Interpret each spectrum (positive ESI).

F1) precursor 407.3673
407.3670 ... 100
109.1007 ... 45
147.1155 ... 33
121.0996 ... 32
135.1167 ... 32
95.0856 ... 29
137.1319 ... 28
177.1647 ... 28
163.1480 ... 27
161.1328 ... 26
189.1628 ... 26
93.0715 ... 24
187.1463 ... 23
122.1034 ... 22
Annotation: Best ion formula, uncertain: C30H47+. RT 17.2 min.
Assigned peaks: 95.0856 C7H11+ | 109.1007 C8H13+ | 135.1167 C10H15+ | 137.1319 C10H17+ | 147.1155 C11H15+ | 161.1328 C12H17+ | 163.1480 C12H19+ | 189.1628 C14H21+ | 407.3670 C30H47+ (precursor)

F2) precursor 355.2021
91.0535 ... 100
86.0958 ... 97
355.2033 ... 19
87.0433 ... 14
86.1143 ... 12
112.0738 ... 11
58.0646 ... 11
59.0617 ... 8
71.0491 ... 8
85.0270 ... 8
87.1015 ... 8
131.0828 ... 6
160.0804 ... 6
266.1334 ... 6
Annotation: The ion is C21H27N2O3+. This scan alone may not settle the call. RT 17.2 min.
Assigned peaks: 58.0646 C3H8N+ | 71.0491 C4H7O+ | 86.0958 C5H12N+ | 87.0433 C4H7O2+ | 91.0535 C7H7+ | 355.2033 C21H27N2O3+ (precursor)

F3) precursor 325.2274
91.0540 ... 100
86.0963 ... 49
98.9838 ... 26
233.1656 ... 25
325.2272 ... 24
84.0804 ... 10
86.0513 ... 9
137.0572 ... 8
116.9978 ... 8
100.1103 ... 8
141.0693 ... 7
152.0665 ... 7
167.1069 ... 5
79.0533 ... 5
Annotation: Likely Denatonium, CC[N+](CC)(CC(=O)Nc1c(C)cccc1C)Cc1ccccc1 (C21H29N2O, [M]+). Class: Carboxylic acids and derivatives. This scan alone may not settle the call. RT 17.2 min.
Candidates for C21H29N2O [M]+, with the chance of each: 0.84 Denatonium, CC[N+](CC)(CC(=O)Nc1c(C)cccc1C)Cc1ccccc1 | 0.16 not listed
Assigned peaks: 79.0533 C6H7+ from *c1ccccc1 | 84.0804 C5H10N+ | 86.0963 C5H12N+ | 91.0540 C7H7+ benzyl/tropylium | 141.0693 C11H9+ | 325.2272 C21H29N2O+ (precursor)

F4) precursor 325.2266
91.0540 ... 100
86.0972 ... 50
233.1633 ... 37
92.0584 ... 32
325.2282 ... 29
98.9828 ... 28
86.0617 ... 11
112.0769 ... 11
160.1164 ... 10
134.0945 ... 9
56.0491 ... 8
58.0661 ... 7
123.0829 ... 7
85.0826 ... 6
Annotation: Likely Denatonium, CC[N+](CC)(CC(=O)Nc1c(C)cccc1C)Cc1ccccc1 (C21H29N2O, [M]+). Class: Carboxylic acids and derivatives. This scan alone may not settle the call. RT 17.2 min.
Candidates for C21H29N2O [M]+, with the chance of each: 0.78 Denatonium, CC[N+](CC)(CC(=O)Nc1c(C)cccc1C)Cc1ccccc1 | 0.22 not listed
Assigned peaks: 56.0491 C3H6N+ | 91.0540 C7H7+ benzyl/tropylium | 233.1633 C14H21N2O+ | 325.2282 C21H29N2O+ (precursor)

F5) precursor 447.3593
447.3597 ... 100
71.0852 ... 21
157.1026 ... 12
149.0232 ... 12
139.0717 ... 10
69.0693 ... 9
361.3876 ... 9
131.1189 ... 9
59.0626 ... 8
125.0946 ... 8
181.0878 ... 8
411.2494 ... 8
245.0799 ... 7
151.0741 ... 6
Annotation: Best ion formula, uncertain: C30H48NaO+. This ion alone may not settle the call. RT 17.3 min.

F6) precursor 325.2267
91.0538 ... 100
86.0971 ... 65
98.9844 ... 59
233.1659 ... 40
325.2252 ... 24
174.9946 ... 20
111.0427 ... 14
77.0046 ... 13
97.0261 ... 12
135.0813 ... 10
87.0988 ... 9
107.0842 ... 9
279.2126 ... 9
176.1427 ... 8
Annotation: The ion is C21H29N2O+. This scan alone may not settle the call. RT 17.4 min.

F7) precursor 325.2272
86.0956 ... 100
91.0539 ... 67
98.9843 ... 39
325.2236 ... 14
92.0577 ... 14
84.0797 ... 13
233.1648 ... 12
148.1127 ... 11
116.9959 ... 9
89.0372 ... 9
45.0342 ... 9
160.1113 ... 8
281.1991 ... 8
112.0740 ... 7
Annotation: Likely Denatonium, CC[N+](CC)(CC(=O)Nc1c(C)cccc1C)Cc1ccccc1 (C21H29N2O, [M]+). Class: Carboxylic acids and derivatives. RT 17.4 min.
Candidates for C21H29N2O [M]+, with the chance of each: 0.87 Denatonium, CC[N+](CC)(CC(=O)Nc1c(C)cccc1C)Cc1ccccc1 | 0.13 not listed
Assigned peaks: 45.0342 C2H5O+ | 84.0797 C5H10N+ | 86.0956 C5H12N+ | 91.0539 C7H7+ benzyl/tropylium | 160.1113 C11H14N+ | 233.1648 C14H21N2O+ | 281.1991 C19H25N2+ | 325.2236 C21H29N2O+ (precursor)

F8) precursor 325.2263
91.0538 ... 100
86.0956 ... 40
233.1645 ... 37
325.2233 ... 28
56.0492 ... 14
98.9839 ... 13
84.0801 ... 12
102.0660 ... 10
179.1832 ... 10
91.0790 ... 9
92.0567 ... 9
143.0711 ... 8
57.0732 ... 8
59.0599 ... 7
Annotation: Likely Denatonium, CC[N+](CC)(CC(=O)Nc1c(C)cccc1C)Cc1ccccc1 (C21H29N2O, [M]+). Class: Carboxylic acids and derivatives. RT 17.4 min.
Candidates for C21H29N2O [M]+, with the chance of each: 0.86 Denatonium, CC[N+](CC)(CC(=O)Nc1c(C)cccc1C)Cc1ccccc1 | 0.14 not listed
Assigned peaks: 56.0492 C3H6N+ | 59.0599 C2H7N2+ | 84.0801 C5H10N+ | 86.0956 C5H12N+ | 91.0538 C7H7+ benzyl/tropylium | 233.1645 C14H21N2O+ | 325.2233 C21H29N2O+ (precursor)

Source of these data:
Sample origin: Nepenthes x ventrata
Instrument: Bruker Daltonics maXis series
This injection: time: 72 h; extract: non-polar (MTBE); method: diluted 1:10 injection, positive mode; treatment: untreated (no prey); material: leaf blade
Project: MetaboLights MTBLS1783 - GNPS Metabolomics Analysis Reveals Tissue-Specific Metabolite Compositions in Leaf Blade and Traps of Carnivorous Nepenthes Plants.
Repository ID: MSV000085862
